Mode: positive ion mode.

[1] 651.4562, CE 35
Main peaks (10-100%): 88.1186 89.0593 117.0906 [C6H13O2+] 133.0857 138.0761 [C4H12NO4+] 141.8274 255.9125 365.1463 491.7168 574.6434 602.7727 646.6826
Assignment: Tentative composition C36H63N2O8+. Another ion of the same compound would help confirm this. The spectrum may be mixed. Retention time: 209 s.

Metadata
Instrument: Obitrap ID-X Tribrid
Sample: run type: blank; method: HILIC, positive ESI, metabolomics
Title: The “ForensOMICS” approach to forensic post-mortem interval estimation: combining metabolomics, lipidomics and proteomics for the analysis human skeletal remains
